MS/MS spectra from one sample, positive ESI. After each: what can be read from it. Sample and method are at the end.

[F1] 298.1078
vs (70-100%): [298.107 [C17H16NO4+ (precursor)]]
m (10-30%): [238.086 [C15H12NO2+ loss of C2H4O2]]
w (0-10%): [121.065 [C8H9O+ loss of C9H7NO3], 180.080 [C13H10N+ loss of C4H6O4], 181.087, 208.076 [C14H10NO+ loss of C3H6O3], 209.082, 210.091 [C14H12NO+ loss of C3H4O3], 239.090, 240.100, 255.089, 266.081 [C16H12NO3+ loss of CH4O], 267.085, 268.098 [C16H14NO3+ loss of CH2O], 269.100, 270.112 [C16H16NO3+ loss of CO], 283.085 [C16H13NO4+•], 284.087]
Call: Tentative composition C17H16NO4+. Confidence 0.80. Retention time: 159 s.

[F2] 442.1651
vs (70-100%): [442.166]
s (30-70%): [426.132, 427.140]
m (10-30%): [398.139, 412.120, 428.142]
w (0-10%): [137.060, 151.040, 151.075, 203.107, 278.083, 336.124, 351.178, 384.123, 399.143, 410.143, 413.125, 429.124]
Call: Likely formula C27H23NO5 ([M+H]+, ion C27H24NO5+). Retention time: 187 s.

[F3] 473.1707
vs (70-100%): [336.123 [C20H18NO4+ loss of C7H7NO2]]
m (10-30%): [321.099 [C19H15NO4+•], 337.126]
w (0-10%): [292.097 [C18H14NO3+ loss of C9H11NO3], 304.097, 306.077, 320.093 [C19H14NO4+ loss of C8H11NO2], 322.105, 338.129]
Call: Tentative composition C27H25N2O6+. Confidence 0.88. Retention time: 177 s.

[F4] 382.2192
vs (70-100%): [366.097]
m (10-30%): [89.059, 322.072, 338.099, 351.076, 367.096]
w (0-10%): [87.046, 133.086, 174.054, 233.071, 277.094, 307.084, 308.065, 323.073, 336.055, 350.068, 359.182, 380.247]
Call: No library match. No confident formula. Fragments with one fitting formula: 133.086 C6H13O3+, 89.059 C4H9O2+. Retention time: 162 s.

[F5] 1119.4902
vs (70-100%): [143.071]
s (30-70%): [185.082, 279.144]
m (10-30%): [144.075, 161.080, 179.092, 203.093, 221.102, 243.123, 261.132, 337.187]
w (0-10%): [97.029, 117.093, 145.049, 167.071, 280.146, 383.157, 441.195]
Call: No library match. No confident formula. Fragments with one fitting formula: 143.071 C7H11O3+, 97.029 C5H5O2+. Retention time: 143 s.

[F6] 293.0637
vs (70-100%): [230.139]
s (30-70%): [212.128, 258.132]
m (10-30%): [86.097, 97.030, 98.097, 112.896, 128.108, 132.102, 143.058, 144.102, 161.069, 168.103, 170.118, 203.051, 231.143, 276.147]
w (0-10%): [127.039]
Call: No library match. No confident formula. Fragments with one fitting formula: 144.102 C7H14NO2+, 132.102 C6H14NO2+, 127.039 C6H7O3+, 86.097 C5H12N+. Often a marker: 86.097 (leucine or isoleucine immonium); isomers are possible. Retention time: 16 s.

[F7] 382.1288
vs (70-100%): [354.098 [C19H16NO6+ loss of C2H4]]
s (30-70%): [382.129 [C21H20NO6+ (precursor)]]
m (10-30%): [355.101]
w (0-10%): [294.077, 308.093 [C18H14NO4+ loss of C3H6O2], 356.103]
Call: Tentative composition C21H20NO6+. Confidence 0.71. Retention time: 171 s.

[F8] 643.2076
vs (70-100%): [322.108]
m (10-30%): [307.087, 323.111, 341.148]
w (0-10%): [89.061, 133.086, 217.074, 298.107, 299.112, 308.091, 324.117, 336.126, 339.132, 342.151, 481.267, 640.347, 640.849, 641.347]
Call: Possibly a dimer of the ion at 322.108. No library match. Candidate ion formulas, none certain: C33H34F3N2O6S+, score 0.95. If right, neutral C33H33F3N2O6S, [M+H]+. Retention time: 168 s.
